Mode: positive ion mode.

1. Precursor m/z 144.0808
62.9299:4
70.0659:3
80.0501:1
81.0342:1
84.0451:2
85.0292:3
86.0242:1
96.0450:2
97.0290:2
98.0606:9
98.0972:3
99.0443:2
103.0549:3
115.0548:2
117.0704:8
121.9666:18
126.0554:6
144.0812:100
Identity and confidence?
Ion formula probably C10H10N+. RT 16.4 min.

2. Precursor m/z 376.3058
56.0504:58 C3H6N+
67.0551:61 C5H7+
81.0706:57 C6H9+
91.0549:56 C7H7+
93.0708:75 C7H9+
95.0861:100 C7H11+
102.0553:45 C4H8NO2+
107.0859:56 C8H11+
109.0650:48 C7H9O+
109.1010:59 C8H13+
133.1017:47 C10H13+
137.0601:92 C8H9O2+
149.0959:50 C10H13O+
233.2063:45
258.2754:43
323.1544:50
342.2006:44
359.2259:46
Identity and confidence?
Ion formula probably C20H42NO5+. Estimated probability 0.60. RT 16.4 min.

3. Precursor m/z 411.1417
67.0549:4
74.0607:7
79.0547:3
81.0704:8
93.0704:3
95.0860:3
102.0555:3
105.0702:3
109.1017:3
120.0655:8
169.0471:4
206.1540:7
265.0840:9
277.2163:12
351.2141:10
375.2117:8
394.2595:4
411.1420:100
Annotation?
C21H24NaO7+; most likely C21H24O7 as [M+Na]+. No structure assigned. RT 16.3 min.

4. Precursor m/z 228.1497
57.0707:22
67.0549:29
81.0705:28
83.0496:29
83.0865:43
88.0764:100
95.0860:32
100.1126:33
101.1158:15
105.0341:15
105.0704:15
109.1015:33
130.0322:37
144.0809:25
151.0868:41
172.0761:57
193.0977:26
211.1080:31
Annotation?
Small ions: 144.0809 C10H10N+, 109.1015 C8H13+, 105.0704 C8H9+, 95.0860 C7H11+, 81.0705 C6H9+, 67.0549 C5H7+. RT 16.4 min.

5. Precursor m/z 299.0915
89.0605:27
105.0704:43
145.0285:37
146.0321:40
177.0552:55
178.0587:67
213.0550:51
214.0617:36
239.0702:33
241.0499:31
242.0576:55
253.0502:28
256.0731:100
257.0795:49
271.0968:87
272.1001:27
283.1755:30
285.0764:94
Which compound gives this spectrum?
Ion formula C17H15O5+; adduct and structure open. RT 16.3 min.

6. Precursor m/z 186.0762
69.0342:10 C4H5O+ (loss of C4H7NO3)
80.0502:10 C5H6N+ (loss of C3H6O4)
81.0342:25 C5H5O+ (loss of C3H7NO3)
83.0863:27 C6H11+ (loss of C2HNO4)
84.0450:9 C4H6NO+ (loss of C4H6O3)
85.0290:11 C4H5O2+ (loss of C4H7NO2)
88.0222:100
109.0289:8 C6H5O2+ (loss of C2H7NO2)
122.0604:40 C7H8NO+ (loss of CH2O2 + H2O)
126.0554:41 C6H8NO2+ (loss of C2H4O2)
127.0394:8 C6H7O3+ (loss of C2H5NO)
131.0860:18
138.0554:19 C7H8NO2+ (loss of CH4O2)
144.0658:40 C6H10NO3+ (loss of C2H2O)
145.1015:18
150.0552:15 C8H8NO2+ (loss of 2 H2O)
168.0657:19 C8H10NO3+ (loss of H2O)
186.0767:41 C8H12NO4+ precursor
Best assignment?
Ion formula C8H12NO4+; adduct and structure open. Estimated probability 1.00. RT 16.4 min.
Chance of each structure: 21% N-Acetyl-D-Mannosamine, CC(=O)NC(C=O)C(O)C(O)C(O)CO as [M+H-2H2O]+; 6% 2-Acetamidoglucal, CC(=O)NC1=COC(CO)C(O)C1O as [M+H-H2O]+; 4% CC(=O)NC1C2OCC(O2)C(O)C1O as [M+H-H2O]+; 69% other

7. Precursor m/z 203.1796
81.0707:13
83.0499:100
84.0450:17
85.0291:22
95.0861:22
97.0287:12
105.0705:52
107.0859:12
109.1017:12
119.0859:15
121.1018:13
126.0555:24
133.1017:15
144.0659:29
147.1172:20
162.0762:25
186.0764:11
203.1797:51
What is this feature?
Ion formula C15H23+; adduct and structure open. RT 16.4 min.

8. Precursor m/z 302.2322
62.0608:38 C2H8NO+
67.0550:36 C5H7+
81.0704:100 C6H9+
93.0703:83 C7H9+
95.0860:99 C7H11+
102.0918:42 C5H12NO+
105.0704:45 C8H9+ (loss of C8H23NO4)
107.0859:79 C8H11+ (loss of C8H21NO4)
109.1015:82 C8H13+ (loss of C8H19NO4)
119.0855:62 C9H11+ (loss of C7H21NO4)
121.1016:76 C9H13+ (loss of C7H19NO4)
145.1016:72 C11H13+ (loss of C5H19NO4)
243.1132:71
255.0658:44
270.0836:72
284.2232:80 C16H30NO3+ (loss of H2O)
285.1225:36
285.2237:41
Annotation?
Ion formula probably C16H32NO4+. Estimated probability 0.59. RT 16.3 min.

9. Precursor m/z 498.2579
112.0374:9 C3H7NNaO2+
182.0795:3 C7H13NNaO3+
237.0851:2 C9H14N2NaO4+
253.1161:13 C10H18N2NaO4+
268.1313:3
296.1253:5 C13H18N3O5+
314.1366:7
366.1994:2
367.1642:7 C19H24N2NaO4+ (loss of C6H13NO2)
368.1658:2
385.1741:39 C19H26N2NaO5+ (loss of C6H11NO)
386.1772:7
480.2477:2 C25H35N3NaO5+ (loss of H2O)
498.2585:100 C25H37N3NaO6+ precursor
What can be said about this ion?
C25H37N3NaO6+; most likely C25H37N3O6 as [M+Na]+. No structure assigned. Estimated probability 0.84. RT 16.3 min.

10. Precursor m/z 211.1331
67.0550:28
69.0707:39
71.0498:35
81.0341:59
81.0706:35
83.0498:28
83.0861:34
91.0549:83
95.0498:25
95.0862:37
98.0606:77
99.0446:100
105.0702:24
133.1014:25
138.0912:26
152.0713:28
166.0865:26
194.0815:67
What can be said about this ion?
Small ions: 152.0713 C8H10NO2+, 133.1014 C10H13+, 105.0702 C8H9+, 99.0446 C5H7O2+, 95.0862 C7H11+, 95.0498 C6H7O+, 91.0549 C7H7+, 83.0861 C6H11+, 83.0498 C5H7O+, 81.0706 C6H9+, 81.0341 C5H5O+, 71.0498 C4H7O+, 69.0707 C5H9+, 67.0550 C5H7+. Possible markers: 91.0549 (benzyl or tropylium). RT 16.4 min.

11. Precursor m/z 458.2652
72.0816:5 C4H10N+
86.0971:9 C5H12N+
129.0704:11 C10H9+
157.0651:100 C11H9O+
158.0684:12
203.1397:5 C9H19N2O3+
228.1388:14 C15H18NO+
256.1336:42 C16H18NO2+
257.1369:7
Best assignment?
C25H36N3O5+; most likely C25H35N3O5 as [M+H]+. No structure assigned. Estimated probability 0.78. RT 16.3 min.

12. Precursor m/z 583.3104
95.0488:15 C6H7O+
112.0368:17 C3H7NNaO2+
137.0595:26 C8H9O2+
151.0390:26 C8H7O3+
160.9950:20
181.0495:77
253.1176:38 C10H18N2NaO4+
317.2100:19 C18H30NaO3+
352.1847:32 C15H27N3NaO5+
367.1612:25 C14H24N4NaO6+
385.1738:100 C16H25N4O7+ (loss of C13H19Na)
387.1451:28 C21H23O7+ (loss of C8H21N4Na)
484.2404:69
485.2440:27
497.2717:36
539.2862:39 C27H40N4NaO6+ (loss of C2H4O)
What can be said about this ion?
C29H44N4NaO7+; most likely C29H44N4O7 as [M+Na]+. No structure assigned. A better scan would help confirm this. Estimated probability 0.89. RT 16.4 min.

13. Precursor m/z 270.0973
81.0341:9 C5H5O+ (loss of C7H11NO5)
81.0705:9 C6H9+ (loss of C6H7NO6)
85.0291:7 C4H5O2+ (loss of C8H11NO4)
95.0864:7 C7H11+ (loss of C5H5NO6)
107.0495:6 C7H7O+ (loss of C5H9NO5)
107.0861:6 C8H11+ (loss of C4H5NO6)
108.0531:18
110.0606:6
126.0553:58 C6H8NO2+ (loss of C6H8O4)
127.0589:7
135.0031:8
158.1541:19
204.0664:7 C11H10NO3+ (loss of CH6O3)
213.0539:7
252.0864:8
253.1180:14
256.0736:20
270.0970:100 C12H16NO6+ precursor
Which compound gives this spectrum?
Ion formula probably C12H16NO6+. The call may need more than this one scan. Estimated probability 0.66. RT 16.4 min.

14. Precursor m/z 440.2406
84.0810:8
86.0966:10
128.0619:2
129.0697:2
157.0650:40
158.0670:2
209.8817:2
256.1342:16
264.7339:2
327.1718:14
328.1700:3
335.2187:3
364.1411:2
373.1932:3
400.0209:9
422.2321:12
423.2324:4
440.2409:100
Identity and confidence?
Losses from the precursor: H2O to 422.2321. Small ions: 157.0650 C11H9O+, 86.0966 C5H12N+, 84.0810 C5H10N+. Possible markers: 86.0966 (leucine or isoleucine immonium), 84.0810 (lysine or pipecolate immonium). RT 16.5 min.

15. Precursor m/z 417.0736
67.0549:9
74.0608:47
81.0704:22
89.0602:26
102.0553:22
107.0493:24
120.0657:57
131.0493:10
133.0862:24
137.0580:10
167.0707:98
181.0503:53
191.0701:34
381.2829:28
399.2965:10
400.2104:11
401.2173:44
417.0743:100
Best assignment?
Small ions: 133.0862 C6H13O3+, 131.0493 C9H7O+, 120.0657 C4H10NO3+, 107.0493 C7H7O+, 102.0553 C4H8NO2+, 89.0602 C4H9O2+, 81.0704 C6H9+, 74.0608 C3H8NO+, 67.0549 C5H7+. Possible markers: 133.0862 (polyethylene glycol unit), 89.0602 (polyethylene glycol unit). RT 16.5 min.

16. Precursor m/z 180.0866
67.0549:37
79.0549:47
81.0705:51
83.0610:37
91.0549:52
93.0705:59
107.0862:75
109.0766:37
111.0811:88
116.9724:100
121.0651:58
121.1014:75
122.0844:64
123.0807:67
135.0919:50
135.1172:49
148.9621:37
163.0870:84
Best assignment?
Ion formula probably C6H14NO5+. A better scan would help confirm this. Much of the strong signal is not assigned to this ion. RT 16.3 min.

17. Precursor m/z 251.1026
59.0500:35 C3H7O+ (loss of C9H8N2O3)
67.0550:36 C5H7+ (loss of C7H8N2O4)
79.0550:26 C6H7+ (loss of C6H8N2O4)
81.0340:25 C5H5O+ (loss of C7H10N2O3)
81.0705:63 C6H9+ (loss of C6H6N2O4)
93.0704:27 C7H9+ (loss of C5H6N2O4)
95.0861:48 C7H11+ (loss of C5H4N2O4)
98.9848:100
104.1077:28
105.0705:26 C8H9+ (loss of C4H6N2O4)
107.0858:24 C8H11+ (loss of C4H4N2O4)
109.1018:33 C8H13+ (loss of C4H2N2O4)
131.0855:23 C10H11+ (loss of C2H4N2O4)
215.0822:34 C12H11N2O2+ (loss of 2 H2O)
224.0930:27 C11H14NO4+ (loss of HCN)
233.0922:41 C12H13N2O3+ (loss of H2O)
233.1539:40
251.1035:76 C12H15N2O4+ precursor
Annotation?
Ion formula probably C12H15N2O4+. Another ion of the same compound would help confirm this. Estimated probability 0.88. RT 16.4 min.

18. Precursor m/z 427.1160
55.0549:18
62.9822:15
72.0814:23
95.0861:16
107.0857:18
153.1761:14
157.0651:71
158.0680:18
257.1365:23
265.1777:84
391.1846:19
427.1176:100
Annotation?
Small ions: 157.0651 C11H9O+, 107.0857 C8H11+, 95.0861 C7H11+, 72.0814 C4H10N+, 55.0549 C4H7+. RT 16.3 min.

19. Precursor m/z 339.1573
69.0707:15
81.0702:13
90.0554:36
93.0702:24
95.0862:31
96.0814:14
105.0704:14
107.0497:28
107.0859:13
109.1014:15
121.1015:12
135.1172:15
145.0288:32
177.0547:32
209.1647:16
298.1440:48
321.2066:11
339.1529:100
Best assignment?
Small ions: 135.1172 C10H15+, 121.1015 C9H13+, 109.1014 C8H13+, 107.0859 C8H11+, 107.0497 C7H7O+, 105.0704 C8H9+, 96.0814 C6H10N+, 95.0862 C7H11+, 93.0702 C7H9+, 90.0554 C3H8NO2+, 81.0702 C6H9+, 69.0707 C5H9+. RT 16.4 min.

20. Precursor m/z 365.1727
67.0548:2 C5H7+
81.0705:4 C6H9+
90.0554:7
93.0708:3 C7H9+
95.0862:2 C7H11+
99.0447:1 C5H7O2+
105.0701:1 C8H9+
106.0503:6
107.0862:2 C8H11+
109.1015:3 C8H13+
121.1013:2 C9H13+
182.0501:13 C11H11K+•
194.0501:3 C12H11K+•
250.1124:9 C16H19K+•
295.2286:3
320.2592:2
347.1846:3
365.1740:100 C18H30KO5+ precursor
Identity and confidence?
Ion formula probably C18H30KO5+. Another ion of the same compound would help confirm this. Estimated probability 0.53. RT 16.4 min.

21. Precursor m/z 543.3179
72.0817:16 C4H10N+
84.0813:11 C5H10N+
129.0700:5 C10H9+
143.1178:10 C7H15N2O+
157.0651:100 C11H9O+
158.0685:12
235.1307:8 C9H19N2O5+
256.1337:33 C16H18NO2+
327.1701:14 C16H25NO6+•
398.2458:5 C23H32N3O3+ (loss of C6H11NO3)
425.2298:18
426.2417:16
Annotation?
C29H43N4O6+; most likely C29H42N4O6 as [M+H]+. No structure assigned. Estimated probability 0.89. RT 16.3 min.
Chance of each structure for C29H42N4O6 [M+H]+: 18% Arthroamide, CC1NC(=O)C(C(C)C)NC(=O)CC(C=Cc2ccccc2)OC(=O)C(C(C)C)NC(=O)C(C(C)C)NC1=O; 8% CC(NC(=O)C(NC(=O)C=CC=Cc1ccccc1)C(C)C)C(=O)NC(C(=O)NC(C(=O)O)C(C)C)C(C)C (in silico); 74% other

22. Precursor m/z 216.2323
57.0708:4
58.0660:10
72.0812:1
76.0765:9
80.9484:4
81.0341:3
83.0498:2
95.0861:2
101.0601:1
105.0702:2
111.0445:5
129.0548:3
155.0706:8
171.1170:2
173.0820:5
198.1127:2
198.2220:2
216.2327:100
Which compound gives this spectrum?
C13H30NO+; most likely C13H29NO as [M+H]+. No structure assigned. RT 16.4 min.

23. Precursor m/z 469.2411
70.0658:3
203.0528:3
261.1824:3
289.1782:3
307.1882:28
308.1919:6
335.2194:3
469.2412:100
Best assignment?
C22H38NaO9+; most likely C22H38O9 as [M+Na]+. No structure assigned. RT 16.4 min.

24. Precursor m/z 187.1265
69.0342:9
80.0500:7 C5H6N+ (loss of C4H13NS)
81.0342:35
83.0862:26 C6H11+ (loss of C3H8N2S)
84.0448:5
85.0290:5
88.0222:100 C3H6NS+ (loss of C6H13N)
100.0762:6
109.0288:6
109.0765:7 C6H9N2+ (loss of C3H10S)
128.0710:12
131.0857:6
142.0865:6
146.0815:6
160.0761:7
169.0976:6
170.0813:19
187.1266:35 C9H19N2S+ precursor
What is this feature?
[M+H]+ of C9H18N2S; a weak lead is 3-cyclohexyl-1,1-dimethylthiourea, CN(C)C(=S)NC1CCCCC1 or something close to it. Estimated probability 0.51. RT 16.3 min.
Chance of each structure for C9H18N2S [M+H]+: 35% 3-cyclohexyl-1,1-dimethylthiourea, CN(C)C(=S)NC1CCCCC1; 65% other

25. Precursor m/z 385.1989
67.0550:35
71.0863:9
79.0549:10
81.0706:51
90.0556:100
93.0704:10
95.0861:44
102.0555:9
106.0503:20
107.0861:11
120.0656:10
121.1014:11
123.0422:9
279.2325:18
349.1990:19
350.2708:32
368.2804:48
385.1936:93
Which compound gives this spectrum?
Small ions: 121.1014 C9H13+, 120.0656 C4H10NO3+, 107.0861 C8H11+, 106.0503 C3H8NO3+, 102.0555 C4H8NO2+, 95.0861 C7H11+, 93.0704 C7H9+, 90.0556 C3H8NO2+, 81.0706 C6H9+, 79.0549 C6H7+, 71.0863 C5H11+, 67.0550 C5H7+. RT 16.3 min.

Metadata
Sample origin: Cyrtopodium glutiniferum
Mass spectrometer: Q Exactive Plus
Preparation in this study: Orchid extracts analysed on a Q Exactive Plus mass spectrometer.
Study: Cyrtopodium glutiniferum Atlantic Forest
